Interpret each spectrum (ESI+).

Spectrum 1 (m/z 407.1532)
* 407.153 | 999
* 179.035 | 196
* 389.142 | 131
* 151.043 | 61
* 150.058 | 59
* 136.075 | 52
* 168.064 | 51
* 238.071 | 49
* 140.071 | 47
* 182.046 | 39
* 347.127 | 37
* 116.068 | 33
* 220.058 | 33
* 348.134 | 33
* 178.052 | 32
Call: Losses from the precursor: H2O to 389.142. Low-mass fragments fit 140.071 C7H10NO2+. Formula: undetermined. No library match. Retention time: 58 s.

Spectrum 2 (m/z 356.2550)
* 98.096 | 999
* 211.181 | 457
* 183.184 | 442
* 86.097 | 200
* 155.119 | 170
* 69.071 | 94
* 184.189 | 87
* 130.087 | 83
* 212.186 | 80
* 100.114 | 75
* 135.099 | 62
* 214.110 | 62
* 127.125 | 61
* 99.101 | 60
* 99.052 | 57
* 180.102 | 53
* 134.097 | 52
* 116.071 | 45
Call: Low-mass fragments fit 134.097 C9H12N+, 98.096 C6H12N+, 86.097 C5H12N+. Formula: undetermined. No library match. Retention time: 212 s.

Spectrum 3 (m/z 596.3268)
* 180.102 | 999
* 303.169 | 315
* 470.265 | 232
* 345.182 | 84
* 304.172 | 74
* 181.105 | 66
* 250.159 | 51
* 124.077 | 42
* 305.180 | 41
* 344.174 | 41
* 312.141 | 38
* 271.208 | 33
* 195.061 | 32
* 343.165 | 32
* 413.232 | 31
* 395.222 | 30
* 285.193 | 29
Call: Tentatively CC(C)C(NC(=O)N(C)Cc1csc(C(C)(C)O)n1)C(=O)NC(Cc1ccccc1)CC(O)C(N)Cc1ccccc1 (C32H45N5O4S, [M+H]+). (p = 0.69). Retention time: 314 s.
Structure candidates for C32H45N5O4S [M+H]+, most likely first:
CC(C)C(NC(=O)N(C)Cc1csc(C(C)(C)O)n1)C(=O)NC(Cc1ccccc1)CC(O)C(N)Cc1ccccc1 0.69
none of these 0.31
Fragment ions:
180.102 C10H14NO2+
303.169 C15H21N5O2+•
345.182 C19H25N2O4+

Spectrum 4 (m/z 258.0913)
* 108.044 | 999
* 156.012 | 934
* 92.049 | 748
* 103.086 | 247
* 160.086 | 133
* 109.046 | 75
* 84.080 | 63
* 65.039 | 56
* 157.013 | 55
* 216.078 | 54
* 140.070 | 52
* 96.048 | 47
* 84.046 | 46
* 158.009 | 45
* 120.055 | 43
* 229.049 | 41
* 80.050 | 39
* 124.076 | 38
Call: Ion C10H16N3O3S+, likely [M+H]+ of C10H15N3O3S; structure open. Class: Benzene and substituted derivatives. A better scan would help confirm this. (p = 0.83). Retention time: 36 s.
Fragment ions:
65.039 C5H5+ (C5H11N3O3S lost)
84.080 C5H10N+ (C5H6N2O3S lost)
92.049 C6H6N+ (C4H10N2O3S lost)
103.086 C4H11N2O+ (C6H5NO2S lost)
108.044 C6H6NO+ (C4H10N2O2S lost)
120.055 C6H6N3+ (C4H10O3S lost)
156.012 C6H6NO2S+ (C4H10N2O lost)

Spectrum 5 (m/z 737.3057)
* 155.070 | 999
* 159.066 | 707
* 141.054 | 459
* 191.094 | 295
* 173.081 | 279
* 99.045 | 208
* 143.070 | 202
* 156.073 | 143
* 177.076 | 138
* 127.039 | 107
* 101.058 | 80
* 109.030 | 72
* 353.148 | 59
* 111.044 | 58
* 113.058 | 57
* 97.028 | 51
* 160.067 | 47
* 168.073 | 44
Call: Low-mass fragments fit 127.039 C6H7O3+, 111.044 C6H7O2+, 99.045 C5H7O2+. Formula: undetermined. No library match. Retention time: 160 s.

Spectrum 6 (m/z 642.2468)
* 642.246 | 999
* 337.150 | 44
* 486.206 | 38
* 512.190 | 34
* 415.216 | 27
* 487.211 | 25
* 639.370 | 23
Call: Tentative composition C30H41N3NaO9S+. (p = 0.60). Retention time: 322 s.
Structure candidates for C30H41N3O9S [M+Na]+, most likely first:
CC(C)(CCN)CN(CC(O)C(Cc1ccccc1)NC(=O)OC1COC2OCCC12)S(=O)(=O)c1ccc2c(c1)OCO2 0.38
none of these 0.62
Fragment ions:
337.150 C14H25O9+
642.246 C30H41N3NaO9S+ (precursor)

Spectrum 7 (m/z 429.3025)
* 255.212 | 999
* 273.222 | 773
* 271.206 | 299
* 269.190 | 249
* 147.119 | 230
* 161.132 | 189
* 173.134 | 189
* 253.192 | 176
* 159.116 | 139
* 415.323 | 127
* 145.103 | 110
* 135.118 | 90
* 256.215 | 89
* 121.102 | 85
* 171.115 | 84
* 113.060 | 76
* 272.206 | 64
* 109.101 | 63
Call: Low-mass fragments fit 161.132 C12H17+, 121.102 C9H13+, 113.060 C6H9O2+, 109.101 C8H13+. Formula: undetermined. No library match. Retention time: 400 s.

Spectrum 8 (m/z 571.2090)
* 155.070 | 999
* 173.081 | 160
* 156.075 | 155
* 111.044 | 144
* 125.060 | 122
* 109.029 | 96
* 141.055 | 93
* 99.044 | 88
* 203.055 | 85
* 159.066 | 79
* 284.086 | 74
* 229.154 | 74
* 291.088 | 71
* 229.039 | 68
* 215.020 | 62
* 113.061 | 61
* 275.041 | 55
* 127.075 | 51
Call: Low-mass fragments fit 155.070 C8H11O3+, 141.055 C7H9O3+, 127.075 C7H11O2+, 109.029 C6H5O2+. Formula: undetermined. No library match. Retention time: 193 s.

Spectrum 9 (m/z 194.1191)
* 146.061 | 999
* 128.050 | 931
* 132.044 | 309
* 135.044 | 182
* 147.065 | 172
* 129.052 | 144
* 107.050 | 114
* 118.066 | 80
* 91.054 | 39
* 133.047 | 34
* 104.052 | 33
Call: Low-mass fragments fit 118.066 C8H8N+. Formula: undetermined. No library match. Retention time: 144 s.

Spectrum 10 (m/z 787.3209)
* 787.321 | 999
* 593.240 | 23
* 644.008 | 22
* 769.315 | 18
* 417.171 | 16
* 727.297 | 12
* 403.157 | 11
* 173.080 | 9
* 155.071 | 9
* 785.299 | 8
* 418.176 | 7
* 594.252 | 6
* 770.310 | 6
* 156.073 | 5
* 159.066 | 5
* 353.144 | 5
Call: Losses from the precursor: C2H4O2 to 727.297. Low-mass fragments fit 155.071 C8H11O3+. Formula: undetermined. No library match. Retention time: 185 s.

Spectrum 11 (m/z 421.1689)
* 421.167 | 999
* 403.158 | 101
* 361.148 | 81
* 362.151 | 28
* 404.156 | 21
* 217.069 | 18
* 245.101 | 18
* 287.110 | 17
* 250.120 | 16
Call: Ion C16H30NaO11+, likely [M+Na]+ of C16H30O11; structure open. Class: Organooxygen compounds. (p = 0.76). Retention time: 110 s.
Fragment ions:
217.069 C7H14NaO6+
250.120 C14H18O4+•
287.110 C11H20NaO7+ (C5H10O4 lost)
361.148 C14H26NaO9+ (C2H4O2 lost)
403.158 C16H28NaO10+ (H2O lost)
421.167 C16H30NaO11+ (precursor)

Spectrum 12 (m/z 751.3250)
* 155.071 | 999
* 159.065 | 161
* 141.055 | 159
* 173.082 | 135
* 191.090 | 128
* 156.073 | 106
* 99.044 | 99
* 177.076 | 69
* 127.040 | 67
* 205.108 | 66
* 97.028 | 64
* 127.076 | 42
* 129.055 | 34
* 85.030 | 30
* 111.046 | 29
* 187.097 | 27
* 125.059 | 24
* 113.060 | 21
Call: Low-mass fragments fit 155.071 C8H11O3+, 141.055 C7H9O3+, 127.040 C6H7O3+, 99.044 C5H7O2+, 97.028 C5H5O2+. Formula: undetermined. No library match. Retention time: 174 s.

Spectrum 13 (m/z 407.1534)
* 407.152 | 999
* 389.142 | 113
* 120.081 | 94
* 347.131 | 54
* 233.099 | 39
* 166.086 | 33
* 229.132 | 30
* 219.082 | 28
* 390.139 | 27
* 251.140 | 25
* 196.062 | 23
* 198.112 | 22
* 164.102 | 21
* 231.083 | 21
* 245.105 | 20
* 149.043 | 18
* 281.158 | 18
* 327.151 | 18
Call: Losses from the precursor: H2O to 389.142, C2H4O2 to 347.131. Formula candidates: C19H21F2N4O4+, score 0.53. The first would be C19H20F2N4O4 as [M+H]+. If C19H21F2N4O4+: main product ions: 389.142 C19H19F2N4O3+, 347.131 C17H17F2N4O2+, 233.099 C11H15F2O3+, 231.083 C11H13F2O3+, 198.112 C10H16NO3+, 166.086 C9H12NO2+. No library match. Retention time: 26 s.

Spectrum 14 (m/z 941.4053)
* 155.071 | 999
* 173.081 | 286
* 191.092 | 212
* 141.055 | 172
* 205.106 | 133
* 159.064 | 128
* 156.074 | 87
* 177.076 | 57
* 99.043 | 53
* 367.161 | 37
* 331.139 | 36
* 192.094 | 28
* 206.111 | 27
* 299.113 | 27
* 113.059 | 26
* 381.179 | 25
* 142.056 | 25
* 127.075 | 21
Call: Low-mass fragments fit 155.071 C8H11O3+, 141.055 C7H9O3+. Formula: undetermined. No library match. Retention time: 195 s.

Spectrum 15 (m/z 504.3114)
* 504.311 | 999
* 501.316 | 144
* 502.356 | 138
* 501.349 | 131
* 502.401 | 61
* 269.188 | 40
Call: Tentative composition C30H43NNaO4+. Another ion of the same compound would help confirm this. Retention time: 376 s.

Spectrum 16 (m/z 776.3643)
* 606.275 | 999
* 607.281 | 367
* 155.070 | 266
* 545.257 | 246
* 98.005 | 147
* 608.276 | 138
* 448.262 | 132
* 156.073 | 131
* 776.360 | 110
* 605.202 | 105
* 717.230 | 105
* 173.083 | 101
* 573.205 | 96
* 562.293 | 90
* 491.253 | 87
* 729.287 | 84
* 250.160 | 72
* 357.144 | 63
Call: Likely Cobicistat, CC(C)c1nc(CN(C)C(=O)NC(CCN2CCOCC2)C(=O)NC(CCC(Cc2ccccc2)NC(=O)OCc2cncs2)Cc2ccccc2)cs1 (C40H53N7O5S2, [M+H]+). Class: Carboxylic acids and derivatives. (p = 0.89). Retention time: 315 s.
Structure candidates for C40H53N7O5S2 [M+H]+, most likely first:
Cobicistat, CC(C)c1nc(CN(C)C(=O)NC(CCN2CCOCC2)C(=O)NC(CCC(Cc2ccccc2)NC(=O)OCc2cncs2)Cc2ccccc2)cs1 0.89
none of these 0.11
Fragment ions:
98.005 C4H4NS+ (piece *Cc1cncs1)
155.070 C8H11O3+
173.083 C9H9N4+
605.202 C30H33N6O4S2+ (C10H21NO lost)
606.275 C32H40N5O5S+ (C8H14N2S lost)
608.276 C37H42N3OS2+ (C3H12N4O4 lost)
776.360 C40H54N7O5S2+ (precursor)

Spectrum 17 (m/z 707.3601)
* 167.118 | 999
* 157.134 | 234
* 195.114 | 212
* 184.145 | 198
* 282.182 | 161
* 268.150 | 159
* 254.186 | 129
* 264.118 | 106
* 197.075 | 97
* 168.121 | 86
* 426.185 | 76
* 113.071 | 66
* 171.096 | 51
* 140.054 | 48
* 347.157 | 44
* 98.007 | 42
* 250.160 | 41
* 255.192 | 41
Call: Low-mass fragments fit 167.118 C9H15N2O+, 157.134 C8H17N2O+, 113.071 C5H9N2O+. Formula: undetermined. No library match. Retention time: 333 s.

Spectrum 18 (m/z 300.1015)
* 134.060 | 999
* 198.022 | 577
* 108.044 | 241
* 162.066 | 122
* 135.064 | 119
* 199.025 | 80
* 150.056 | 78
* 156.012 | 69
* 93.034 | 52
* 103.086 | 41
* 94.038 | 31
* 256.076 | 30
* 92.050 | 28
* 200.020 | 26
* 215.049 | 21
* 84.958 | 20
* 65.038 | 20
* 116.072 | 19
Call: Ion C12H18N3O4S+, likely [M+H]+ of C12H17N3O4S; structure open. Class: Benzene and substituted derivatives. (p = 0.84). Retention time: 99 s.
Fragment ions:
93.034 C6H5O+
103.086 C4H11N2O+ (C8H7NO3S lost)
108.044 C6H6NO+ (C6H12N2O3S lost)
134.060 C8H8NO+ (C4H10N2O3S lost)
150.056 C8H8NO2+ (C4H10N2O2S lost)
156.012 C6H6NO2S+ (C6H12N2O2 lost)
162.066 C8H8N3O+ (C4H10O3S lost)
198.022 C8H8NO3S+ (C4H10N2O lost)

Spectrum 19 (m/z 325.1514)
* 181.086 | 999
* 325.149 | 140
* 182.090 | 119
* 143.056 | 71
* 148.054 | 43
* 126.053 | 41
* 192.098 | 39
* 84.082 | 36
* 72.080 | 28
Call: Ion C14H21N4O5+, likely [M+H]+ of C14H20N4O5; structure open. (p = 0.72). Retention time: 133 s.
Fragment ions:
143.056 C4H7N4O2+ (C10H14O3 lost)
181.086 C10H13O3+ (C4H8N4O2 lost)
325.149 C14H21N4O5+ (precursor)

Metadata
Source: Homo sapiens
Acquired on: maXis
Preparation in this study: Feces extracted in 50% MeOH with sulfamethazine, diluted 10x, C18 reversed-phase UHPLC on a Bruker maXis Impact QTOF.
Material: feces
Extract: 50% methanol
Method: C18 RP-UHPLC, Bruker maXis Impact
Treatment: no buffer
Clinical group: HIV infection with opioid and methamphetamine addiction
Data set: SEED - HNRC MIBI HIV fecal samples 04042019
Keywords: CMI, SEED, HIV, fecal, Human
